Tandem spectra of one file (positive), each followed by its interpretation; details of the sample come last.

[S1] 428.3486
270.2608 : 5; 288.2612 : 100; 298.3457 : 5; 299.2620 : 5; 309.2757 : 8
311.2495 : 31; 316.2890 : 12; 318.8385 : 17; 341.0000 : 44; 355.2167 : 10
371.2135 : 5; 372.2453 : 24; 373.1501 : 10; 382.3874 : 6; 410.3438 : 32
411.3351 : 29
Best ion formula, uncertain: C28H46NO2+. This scan alone may not settle the call. Much of the strong signal is not assigned to this ion. tR 30.0 min.

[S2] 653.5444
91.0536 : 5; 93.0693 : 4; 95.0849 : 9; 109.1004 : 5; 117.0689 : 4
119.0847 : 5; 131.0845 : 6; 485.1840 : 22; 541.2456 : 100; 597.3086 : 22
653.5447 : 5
Best ion formula, uncertain: C41H74NaO4+. This ion alone may not settle the call. Much of the strong signal is not assigned to this ion. tR 30.1 min.

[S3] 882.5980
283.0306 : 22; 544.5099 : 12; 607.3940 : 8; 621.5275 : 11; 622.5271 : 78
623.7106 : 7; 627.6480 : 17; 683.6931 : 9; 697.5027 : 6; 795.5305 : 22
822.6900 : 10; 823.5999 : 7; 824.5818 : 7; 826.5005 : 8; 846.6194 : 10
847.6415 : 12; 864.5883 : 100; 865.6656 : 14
Precursor loses H2O to 864.5883, HCl to 846.6194. No formula scored well. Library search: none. tR 30.1 min.

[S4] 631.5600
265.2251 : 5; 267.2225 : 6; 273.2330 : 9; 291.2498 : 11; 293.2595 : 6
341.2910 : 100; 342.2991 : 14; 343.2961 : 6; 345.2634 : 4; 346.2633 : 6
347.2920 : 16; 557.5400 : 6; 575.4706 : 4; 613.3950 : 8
The ion is C41H75O4+. This scan alone may not settle the call. tR 30.1 min.

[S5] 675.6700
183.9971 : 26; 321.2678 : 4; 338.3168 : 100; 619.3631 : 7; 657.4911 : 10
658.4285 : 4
Best ion formula, uncertain: C44H87N2O2+. This scan alone may not settle the call. Confidence 0.71. tR 30.2 min.

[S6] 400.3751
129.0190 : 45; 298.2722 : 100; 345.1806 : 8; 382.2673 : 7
Best ion formula, uncertain: C24H50NO3+. This scan alone may not settle the call. Confidence 0.71. tR 30.3 min.
Peak assignments: 298.2722 C18H36NO2+ loss of C6H14O

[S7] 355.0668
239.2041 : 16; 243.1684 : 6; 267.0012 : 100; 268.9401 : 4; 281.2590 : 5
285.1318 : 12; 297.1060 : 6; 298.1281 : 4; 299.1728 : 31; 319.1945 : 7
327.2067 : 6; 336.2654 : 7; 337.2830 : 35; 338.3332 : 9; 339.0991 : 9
Reads as siloxane background ion. This scan alone may not settle the call. Confidence 0.93. tR 30.4 min.

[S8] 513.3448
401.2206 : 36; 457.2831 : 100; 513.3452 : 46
Best ion formula, uncertain: C32H50O3P+. Confidence 0.72. tR 30.4 min.
Peak assignments: 513.3452 precursor; 457.2831 C28H42O3P+ loss of C4H8; 401.2206 C24H34O3P+ loss of C8H16
Possible structures for C32H49O3P [M+H]+ (probability): CC(C)COp1oc2c(C(C)(C)C)cc(C(C)(C)C)cc2c2cc(C(C)(C)C)cc(C(C)(C)C)c2o1 0.12; CCCCOp1oc2c(C(C)(C)C)cc(C(C)(C)C)cc2c2cc(C(C)(C)C)cc(C(C)(C)C)c2o1 (in silico) 0.08; CC(C)COp1oc2c(CC(C)C)cc(CC(C)C)cc2c2cc(CC(C)C)cc(CC(C)C)c2o1 0.04; other 0.76

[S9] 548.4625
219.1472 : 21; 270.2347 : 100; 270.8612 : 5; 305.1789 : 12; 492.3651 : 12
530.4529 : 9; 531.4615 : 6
Best ion formula, uncertain: C34H62NO4+. This scan alone may not settle the call. tR 30.5 min.

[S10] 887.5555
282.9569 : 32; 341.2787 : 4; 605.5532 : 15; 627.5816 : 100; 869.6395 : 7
Likely formula C47H83O13P ([M+H]+, ion C47H84O13P+). This scan alone may not settle the call. Confidence 0.74. tR 30.8 min.

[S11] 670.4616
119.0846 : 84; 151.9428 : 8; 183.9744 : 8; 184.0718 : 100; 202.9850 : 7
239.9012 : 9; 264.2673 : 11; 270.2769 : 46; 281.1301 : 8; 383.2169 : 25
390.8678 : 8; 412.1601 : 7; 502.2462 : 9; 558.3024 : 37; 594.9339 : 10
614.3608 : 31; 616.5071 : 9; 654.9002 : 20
By mass alone: 119.0846 C9H11+. Ranked ion formulas (unconfirmed): C40H64NO7+, score 0.29. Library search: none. tR 30.8 min.

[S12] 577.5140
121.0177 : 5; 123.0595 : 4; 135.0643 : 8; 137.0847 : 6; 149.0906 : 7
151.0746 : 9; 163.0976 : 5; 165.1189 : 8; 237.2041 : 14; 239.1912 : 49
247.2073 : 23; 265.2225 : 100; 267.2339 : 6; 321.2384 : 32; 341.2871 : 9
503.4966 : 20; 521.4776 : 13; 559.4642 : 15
Best ion formula, uncertain: C37H69O4+. This scan alone may not settle the call. tR 30.9 min.

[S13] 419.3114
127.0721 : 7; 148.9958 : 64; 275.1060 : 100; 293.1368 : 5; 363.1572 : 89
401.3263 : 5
Best ion formula, uncertain: C26H43O4+. This scan alone may not settle the call. Much of the strong signal is not assigned to this ion. tR 31.0 min.

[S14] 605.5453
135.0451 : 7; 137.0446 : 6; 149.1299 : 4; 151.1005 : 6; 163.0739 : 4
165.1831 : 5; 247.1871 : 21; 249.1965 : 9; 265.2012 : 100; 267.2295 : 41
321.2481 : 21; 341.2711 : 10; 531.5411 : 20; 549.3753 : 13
Best ion formula, uncertain: C39H73O4+. tR 31.1 min.

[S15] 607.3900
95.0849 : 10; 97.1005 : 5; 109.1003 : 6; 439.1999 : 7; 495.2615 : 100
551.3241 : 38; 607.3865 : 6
Likely formula C38H55O4P ([M+H]+, ion C38H56O4P+). Confidence 0.81. tR 31.1 min.
Peak assignments: 607.3865 precursor; 551.3241 C34H48O4P+ loss of C4H8; 495.2615 C30H40O4P+ loss of C8H16; 439.1999 C26H32O4P+ loss of C12H24; 109.1003 C8H13+; 97.1005 C7H13+; 95.0849 C7H11+
Possible structures for C38H55O4P [M+H]+ (probability): CC(C)(C)c1ccc(OP(=O)(Oc2ccc(C(C)(C)C)cc2C(C)(C)C)Oc2ccc(C(C)(C)C)cc2C(C)(C)C)cc1 (in silico) 0.15; (2-tert-butylphenyl) bis(2,4-ditert-butylphenyl) phosphate, CC(C)(C)c1ccc(OP(=O)(Oc2ccccc2C(C)(C)C)Oc2ccc(C(C)(C)C)cc2C(C)(C)C)c(C(C)(C)C)c1 0.06; other 0.79

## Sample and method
Source: Homo sapiens
Acquired on: LTQ Orbitrap Velos
Preparation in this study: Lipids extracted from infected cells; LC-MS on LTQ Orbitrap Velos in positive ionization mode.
Treatment: mock infection
Time: 24 h post-infection
Dose: MOI 5
Strain: 2B4
Material: cells
Method: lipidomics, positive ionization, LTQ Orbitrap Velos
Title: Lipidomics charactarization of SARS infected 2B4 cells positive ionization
Keywords: proteomics
